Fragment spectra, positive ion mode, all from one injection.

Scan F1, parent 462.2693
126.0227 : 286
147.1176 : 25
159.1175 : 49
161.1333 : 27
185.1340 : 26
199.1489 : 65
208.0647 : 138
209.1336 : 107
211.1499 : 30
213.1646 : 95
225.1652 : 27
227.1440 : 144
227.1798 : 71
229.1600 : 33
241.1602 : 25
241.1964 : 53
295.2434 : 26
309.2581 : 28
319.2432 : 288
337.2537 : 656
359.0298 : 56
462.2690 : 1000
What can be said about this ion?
Fragment formulas: 227.1440 C16H19O+, 208.0647 C7H14NO4S+, 126.0227 C2H8NO3S+. Tentative composition C26H40NO4S+. Retention time: 1.0 min. Collision energy 25.

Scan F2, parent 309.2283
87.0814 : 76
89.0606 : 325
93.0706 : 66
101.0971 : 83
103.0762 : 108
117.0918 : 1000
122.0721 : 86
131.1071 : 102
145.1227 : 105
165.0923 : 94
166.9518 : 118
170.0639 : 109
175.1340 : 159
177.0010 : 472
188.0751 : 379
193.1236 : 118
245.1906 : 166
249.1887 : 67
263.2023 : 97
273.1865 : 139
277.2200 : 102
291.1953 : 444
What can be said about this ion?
Fragment formulas: 117.0918 C6H13O2+, 89.0606 C4H9O2+. Tentative composition C15H33O6+. The spectrum may be mixed. Retention time: 1.1 min. Collision energy 25.

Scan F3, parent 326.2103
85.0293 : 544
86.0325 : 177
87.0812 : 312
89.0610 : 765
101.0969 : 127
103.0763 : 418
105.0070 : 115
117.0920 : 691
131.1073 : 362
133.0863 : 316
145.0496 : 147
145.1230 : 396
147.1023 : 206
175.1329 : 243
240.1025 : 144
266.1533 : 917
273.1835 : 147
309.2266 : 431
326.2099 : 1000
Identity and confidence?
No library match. Tentative formulas, best first: C14H33NO5P+, score 0.15. Low-mass fragments fit 117.0920 C6H13O2+, 103.0763 C5H11O2+, 101.0969 C6H13O+, 89.0610 C4H9O2+, 87.0812 C5H11O+, 85.0293 C4H5O2+. Possible markers: 89.0610 (polyethylene glycol unit). Retention time: 1.1 min. Collision energy 25.

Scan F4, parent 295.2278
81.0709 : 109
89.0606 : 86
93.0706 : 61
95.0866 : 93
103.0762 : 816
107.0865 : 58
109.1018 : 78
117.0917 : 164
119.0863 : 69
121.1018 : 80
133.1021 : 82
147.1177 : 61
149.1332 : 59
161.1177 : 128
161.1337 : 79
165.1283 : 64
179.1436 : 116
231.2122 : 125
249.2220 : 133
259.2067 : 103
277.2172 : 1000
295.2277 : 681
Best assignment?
Assigned ions: 117.0917 C6H13O2+, 103.0762 C5H11O2+. Composition C18H31O3+; not identified further. Estimated probability 1.00. The spectrum may be mixed. Retention time: 1.1 min. Collision energy 25.

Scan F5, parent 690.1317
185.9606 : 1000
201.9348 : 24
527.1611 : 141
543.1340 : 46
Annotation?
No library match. Formula: undetermined. Retention time: 1.0 min. Collision energy 25.

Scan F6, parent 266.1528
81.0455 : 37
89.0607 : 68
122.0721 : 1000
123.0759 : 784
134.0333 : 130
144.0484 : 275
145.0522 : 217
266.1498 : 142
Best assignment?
Composition C13H25KNO2+; not identified further. This ion alone may not settle the call. Retention time: 1.1 min. Collision energy 25.

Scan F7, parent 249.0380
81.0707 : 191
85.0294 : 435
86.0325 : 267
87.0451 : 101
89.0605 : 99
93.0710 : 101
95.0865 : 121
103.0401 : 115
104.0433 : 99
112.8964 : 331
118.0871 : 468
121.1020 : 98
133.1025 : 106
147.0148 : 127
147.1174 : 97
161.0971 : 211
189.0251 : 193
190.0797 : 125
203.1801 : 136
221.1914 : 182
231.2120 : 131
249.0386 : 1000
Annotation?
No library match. Formula: undetermined. Low-mass fragments fit 103.0401 C4H7O3+, 93.0710 C7H9+, 89.0605 C4H9O2+, 87.0451 C4H7O2+, 85.0294 C4H5O2+, 81.0707 C6H9+. Possible markers: 89.0605 (polyethylene glycol unit). Retention time: 1.0 min. Collision energy 25.

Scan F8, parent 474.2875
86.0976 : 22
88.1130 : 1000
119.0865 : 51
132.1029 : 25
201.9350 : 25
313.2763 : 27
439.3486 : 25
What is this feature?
Tentative composition C27H40NO6+. A better scan would help confirm this. Estimated probability 0.89. Retention time: 1.1 min. Collision energy 25.

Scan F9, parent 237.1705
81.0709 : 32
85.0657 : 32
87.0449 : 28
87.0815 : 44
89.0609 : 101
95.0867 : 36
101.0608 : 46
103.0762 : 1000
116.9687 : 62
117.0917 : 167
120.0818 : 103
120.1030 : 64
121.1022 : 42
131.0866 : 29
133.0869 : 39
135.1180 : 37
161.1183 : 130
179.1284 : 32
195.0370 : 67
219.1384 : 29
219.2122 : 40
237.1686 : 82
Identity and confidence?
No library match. Tentative formulas, best first: C11H25O5+, score 0.59. Top candidate: [M+H]+ of C11H24O5. Under C11H25O5+: peaks explained: 161.1183 C8H17O3+, 117.0917 C6H13O2+, 103.0762 C5H11O2+, 89.0609 C4H9O2+. Retention time: 1.0 min. Collision energy 25.

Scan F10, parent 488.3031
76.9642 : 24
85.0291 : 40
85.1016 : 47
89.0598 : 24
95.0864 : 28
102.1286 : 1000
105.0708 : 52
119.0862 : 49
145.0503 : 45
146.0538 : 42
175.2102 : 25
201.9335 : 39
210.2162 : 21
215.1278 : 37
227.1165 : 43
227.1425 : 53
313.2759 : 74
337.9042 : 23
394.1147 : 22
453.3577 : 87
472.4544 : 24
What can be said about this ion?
Peaks explained: 313.2759 C19H37O3+, 145.0503 C6H9O4+, 119.0862 C9H11+, 105.0708 C8H9+, 102.1286 C6H16N+, 85.1016 C6H13+. Tentative composition C28H42NO6+. Estimated probability 0.81. Retention time: 1.1 min. Collision energy 25.

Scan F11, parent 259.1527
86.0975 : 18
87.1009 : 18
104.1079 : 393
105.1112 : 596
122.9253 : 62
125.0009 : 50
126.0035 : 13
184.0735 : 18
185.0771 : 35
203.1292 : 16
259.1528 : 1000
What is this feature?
Composition C11H24NaO5+; not identified further. This ion alone may not settle the call. The spectrum may be mixed. Retention time: 1.1 min. Collision energy 25.

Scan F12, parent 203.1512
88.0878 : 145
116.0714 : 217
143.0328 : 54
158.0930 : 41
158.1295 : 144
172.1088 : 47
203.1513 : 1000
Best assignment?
Tentatively Symmetric dimethylarginine, CN=C(NC)NCCCC(N)C(=O)O (C8H18N4O2, [M+H]+). Likely class: Carboxylic acids and derivatives. Estimated probability 0.51. The spectrum may be mixed. Retention time: 1.0 min. Collision energy 25.
Possible structures for C8H18N4O2 [M+H]+ (probability): Symmetric dimethylarginine, CN=C(NC)NCCCC(N)C(=O)O, p=0.51; N,N-dimethylarginine, [H]N=C(NCCCC(N)C(=O)O)N(C)C, p=0.12; other, p=0.37

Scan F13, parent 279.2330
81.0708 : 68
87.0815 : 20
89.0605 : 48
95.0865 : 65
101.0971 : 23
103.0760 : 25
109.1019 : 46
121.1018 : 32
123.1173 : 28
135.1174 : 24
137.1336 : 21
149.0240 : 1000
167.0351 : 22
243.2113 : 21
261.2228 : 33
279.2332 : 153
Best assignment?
Fragment formulas: 109.1019 C8H13+, 95.0865 C7H11+, 81.0708 C6H9+. Composition C18H31O2+; not identified further. Some main peaks are unassigned, so the spectrum may be mixed. The spectrum may be mixed. Retention time: 1.1 min. Collision energy 25.

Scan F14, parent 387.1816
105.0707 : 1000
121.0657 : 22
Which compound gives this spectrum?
Tentative composition C22H27O6+. Estimated probability 0.86. Retention time: 1.1 min. Collision energy 25.

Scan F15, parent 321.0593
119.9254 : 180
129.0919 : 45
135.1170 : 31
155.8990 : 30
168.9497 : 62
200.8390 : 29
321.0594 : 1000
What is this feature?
Likely inorganic or metal-containing ion. Estimated probability 0.65. Retention time: 1.1 min. Collision energy 25.

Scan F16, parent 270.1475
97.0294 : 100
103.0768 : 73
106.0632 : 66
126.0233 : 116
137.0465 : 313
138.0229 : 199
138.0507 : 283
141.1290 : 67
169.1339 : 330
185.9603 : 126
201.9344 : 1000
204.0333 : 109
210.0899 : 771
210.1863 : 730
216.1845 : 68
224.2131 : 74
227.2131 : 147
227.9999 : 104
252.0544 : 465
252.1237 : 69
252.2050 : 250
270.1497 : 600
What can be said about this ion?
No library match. Formula: undetermined. Low-mass fragments fit 141.1290 C9H17O+, 103.0768 C5H11O2+, 97.0294 C5H5O2+. Retention time: 1.1 min. Collision energy 25.

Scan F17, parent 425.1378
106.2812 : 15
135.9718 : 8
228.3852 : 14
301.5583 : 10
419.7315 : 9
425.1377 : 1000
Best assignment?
Tentative composition C22H26KO6+. This ion alone may not settle the call. Retention time: 1.1 min. Collision energy 25.

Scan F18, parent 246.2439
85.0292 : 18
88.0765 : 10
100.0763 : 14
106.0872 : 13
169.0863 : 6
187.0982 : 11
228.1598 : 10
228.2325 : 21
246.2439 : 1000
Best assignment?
Composition C14H32NO2+; not identified further. Retention time: 1.1 min. Collision energy 25.

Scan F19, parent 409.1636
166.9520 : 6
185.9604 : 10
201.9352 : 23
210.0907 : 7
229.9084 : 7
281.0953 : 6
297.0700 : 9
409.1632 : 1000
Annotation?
Tentative composition C22H26NaO6+. A better scan would help confirm this. Retention time: 1.1 min. Collision energy 25.

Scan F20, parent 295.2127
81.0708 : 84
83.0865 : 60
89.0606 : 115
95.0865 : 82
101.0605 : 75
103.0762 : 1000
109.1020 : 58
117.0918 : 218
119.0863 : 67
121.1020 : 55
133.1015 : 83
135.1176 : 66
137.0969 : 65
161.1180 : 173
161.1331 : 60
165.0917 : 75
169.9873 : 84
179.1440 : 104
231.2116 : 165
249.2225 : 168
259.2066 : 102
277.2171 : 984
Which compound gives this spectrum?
Assigned ions: 161.1180 C8H17O3+, 117.0918 C6H13O2+, 103.0762 C5H11O2+, 89.0606 C4H9O2+. Tentative composition C14H31O6+. Estimated probability 0.54. Retention time: 1.0 min. Collision energy 25.

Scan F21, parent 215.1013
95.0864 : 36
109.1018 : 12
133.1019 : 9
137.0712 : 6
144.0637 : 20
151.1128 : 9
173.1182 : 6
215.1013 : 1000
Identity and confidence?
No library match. Formula: undetermined. Retention time: 1.0 min. Collision energy 25.

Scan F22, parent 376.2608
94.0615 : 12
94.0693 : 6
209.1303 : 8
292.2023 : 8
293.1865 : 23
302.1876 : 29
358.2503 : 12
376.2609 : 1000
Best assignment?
Composition C21H34N3O3+; not identified further. Retention time: 1.1 min. Collision energy 25.

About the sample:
Organism or sample type: Mus musculus
Acquired on: Thermo Q Exactive Plus Orbitrap
Treatment: high-fat diet
Material: liver
Method: positive mode, reversed phase C18
Time: 16 weeks
Genotype: wild type
Sample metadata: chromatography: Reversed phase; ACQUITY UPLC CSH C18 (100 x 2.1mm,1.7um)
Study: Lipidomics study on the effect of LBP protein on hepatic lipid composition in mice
